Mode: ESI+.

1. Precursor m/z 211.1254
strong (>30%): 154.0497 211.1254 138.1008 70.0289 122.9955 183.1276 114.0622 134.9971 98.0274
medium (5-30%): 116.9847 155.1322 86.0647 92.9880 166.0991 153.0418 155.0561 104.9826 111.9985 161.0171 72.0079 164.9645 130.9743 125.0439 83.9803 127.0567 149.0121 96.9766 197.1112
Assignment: No confident formula. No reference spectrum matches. It comes off at 6 s.

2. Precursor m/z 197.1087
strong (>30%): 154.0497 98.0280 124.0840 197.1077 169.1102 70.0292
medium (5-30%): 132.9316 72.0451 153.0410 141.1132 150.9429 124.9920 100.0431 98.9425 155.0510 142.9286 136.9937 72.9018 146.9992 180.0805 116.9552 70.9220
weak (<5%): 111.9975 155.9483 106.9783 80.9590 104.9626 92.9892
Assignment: No confident formula. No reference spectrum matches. It comes off at 12 s.

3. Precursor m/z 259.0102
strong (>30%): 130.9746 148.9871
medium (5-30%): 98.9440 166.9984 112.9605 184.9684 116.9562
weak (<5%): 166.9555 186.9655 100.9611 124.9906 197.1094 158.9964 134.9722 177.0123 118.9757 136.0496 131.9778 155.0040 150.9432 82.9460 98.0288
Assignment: Likely inorganic or metal-containing ion. This scan alone may not settle the call. Confidence 0.78. It comes off at 16 s.

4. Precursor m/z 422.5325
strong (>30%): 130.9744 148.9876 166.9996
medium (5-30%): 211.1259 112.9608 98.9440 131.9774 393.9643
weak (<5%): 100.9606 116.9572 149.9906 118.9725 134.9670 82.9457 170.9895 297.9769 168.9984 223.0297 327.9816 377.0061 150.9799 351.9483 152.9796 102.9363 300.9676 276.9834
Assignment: Likely inorganic or metal-containing ion. Confidence 0.80. It comes off at 22 s.

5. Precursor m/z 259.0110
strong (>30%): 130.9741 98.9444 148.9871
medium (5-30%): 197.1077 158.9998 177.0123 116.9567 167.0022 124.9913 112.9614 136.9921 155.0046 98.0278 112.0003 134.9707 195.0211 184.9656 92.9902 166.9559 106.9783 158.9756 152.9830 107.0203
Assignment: Likely inorganic or metal-containing ion. Confidence 0.80. It comes off at 45 s.

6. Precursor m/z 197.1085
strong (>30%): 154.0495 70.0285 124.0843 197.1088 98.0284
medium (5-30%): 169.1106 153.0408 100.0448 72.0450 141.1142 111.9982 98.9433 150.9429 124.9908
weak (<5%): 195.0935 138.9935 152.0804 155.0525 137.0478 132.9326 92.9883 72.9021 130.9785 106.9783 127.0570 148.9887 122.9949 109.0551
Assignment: No confident formula. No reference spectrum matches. It comes off at 46 s.

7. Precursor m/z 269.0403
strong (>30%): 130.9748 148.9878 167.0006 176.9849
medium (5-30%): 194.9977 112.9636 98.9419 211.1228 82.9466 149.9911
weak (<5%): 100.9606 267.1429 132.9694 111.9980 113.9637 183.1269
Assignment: Likely inorganic or metal-containing ion. Confidence 0.80. It comes off at 48 s.

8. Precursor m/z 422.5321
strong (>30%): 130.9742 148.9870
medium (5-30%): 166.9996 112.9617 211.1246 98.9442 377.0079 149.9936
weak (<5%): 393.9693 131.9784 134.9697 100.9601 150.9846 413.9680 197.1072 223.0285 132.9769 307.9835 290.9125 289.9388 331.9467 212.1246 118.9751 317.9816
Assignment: Likely inorganic or metal-containing ion. Confidence 0.80. It comes off at 59 s.

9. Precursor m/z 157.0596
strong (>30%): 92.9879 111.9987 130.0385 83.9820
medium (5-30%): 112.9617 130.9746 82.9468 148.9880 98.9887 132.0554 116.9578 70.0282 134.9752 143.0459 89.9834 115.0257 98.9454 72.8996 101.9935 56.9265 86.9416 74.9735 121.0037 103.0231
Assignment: Fragments with one fitting formula: 70.0282 C3H4NO+. No confident formula. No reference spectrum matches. It comes off at 71 s.

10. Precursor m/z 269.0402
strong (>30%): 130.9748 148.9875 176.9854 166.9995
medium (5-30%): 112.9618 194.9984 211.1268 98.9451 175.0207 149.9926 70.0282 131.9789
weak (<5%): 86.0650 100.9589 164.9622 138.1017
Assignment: Likely inorganic or metal-containing ion. Confidence 0.80. It comes off at 71 s.

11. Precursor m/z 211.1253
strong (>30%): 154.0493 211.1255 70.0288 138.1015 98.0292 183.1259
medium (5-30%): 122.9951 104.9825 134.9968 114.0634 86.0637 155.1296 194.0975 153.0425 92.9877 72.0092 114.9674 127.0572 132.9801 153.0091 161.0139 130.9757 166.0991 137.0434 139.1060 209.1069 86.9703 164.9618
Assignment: Losses from the precursor: NH3 to 194.0975. No confident formula. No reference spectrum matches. It comes off at 76 s.

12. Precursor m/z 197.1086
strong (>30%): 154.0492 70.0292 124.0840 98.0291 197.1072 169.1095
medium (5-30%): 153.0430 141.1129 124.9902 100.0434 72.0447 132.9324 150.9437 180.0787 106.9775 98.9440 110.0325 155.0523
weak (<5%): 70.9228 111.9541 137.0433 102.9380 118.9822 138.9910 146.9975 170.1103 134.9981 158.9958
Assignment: No confident formula. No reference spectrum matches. It comes off at 90 s.

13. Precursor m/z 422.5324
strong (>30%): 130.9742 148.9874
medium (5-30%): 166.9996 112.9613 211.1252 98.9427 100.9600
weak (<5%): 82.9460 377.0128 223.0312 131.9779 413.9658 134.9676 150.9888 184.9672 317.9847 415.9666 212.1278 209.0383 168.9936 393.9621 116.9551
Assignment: Likely inorganic or metal-containing ion. Confidence 0.80. It comes off at 97 s.

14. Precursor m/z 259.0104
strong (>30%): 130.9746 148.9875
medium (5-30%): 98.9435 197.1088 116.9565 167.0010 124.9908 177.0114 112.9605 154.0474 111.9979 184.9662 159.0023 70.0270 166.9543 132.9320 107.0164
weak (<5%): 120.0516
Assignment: Likely inorganic or metal-containing ion. Confidence 0.80. It comes off at 103 s.

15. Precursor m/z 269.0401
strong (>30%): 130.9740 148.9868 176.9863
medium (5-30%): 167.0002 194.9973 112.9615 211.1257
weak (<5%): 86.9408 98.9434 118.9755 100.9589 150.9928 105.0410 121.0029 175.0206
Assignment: Likely inorganic or metal-containing ion. Confidence 0.80. It comes off at 104 s.

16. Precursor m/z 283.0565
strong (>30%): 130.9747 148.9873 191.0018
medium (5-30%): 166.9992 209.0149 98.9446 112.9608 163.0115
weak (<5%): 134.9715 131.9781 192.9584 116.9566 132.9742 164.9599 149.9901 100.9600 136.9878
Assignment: Likely inorganic or metal-containing ion. Confidence 0.80. It comes off at 107 s.

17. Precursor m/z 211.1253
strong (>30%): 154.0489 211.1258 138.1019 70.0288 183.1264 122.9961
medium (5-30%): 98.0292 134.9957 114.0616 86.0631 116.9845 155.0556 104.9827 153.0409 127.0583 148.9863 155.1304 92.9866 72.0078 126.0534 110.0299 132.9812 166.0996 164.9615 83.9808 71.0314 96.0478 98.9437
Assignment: No confident formula. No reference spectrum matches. It comes off at 112 s.

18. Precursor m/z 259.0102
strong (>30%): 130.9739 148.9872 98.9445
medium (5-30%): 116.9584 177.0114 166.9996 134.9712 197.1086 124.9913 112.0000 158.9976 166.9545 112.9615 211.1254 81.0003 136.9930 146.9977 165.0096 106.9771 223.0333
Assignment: Likely inorganic or metal-containing ion. Confidence 0.80. It comes off at 125 s.

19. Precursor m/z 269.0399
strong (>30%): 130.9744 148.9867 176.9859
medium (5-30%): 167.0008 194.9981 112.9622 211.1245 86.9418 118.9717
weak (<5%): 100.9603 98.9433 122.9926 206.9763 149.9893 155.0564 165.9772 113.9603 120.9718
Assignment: Likely inorganic or metal-containing ion. Confidence 0.80. It comes off at 127 s.

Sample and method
MS platform: impact HD
Sample: run type: pooled QC
Dataset: Human Skin Microbiome Isolates
Keywords: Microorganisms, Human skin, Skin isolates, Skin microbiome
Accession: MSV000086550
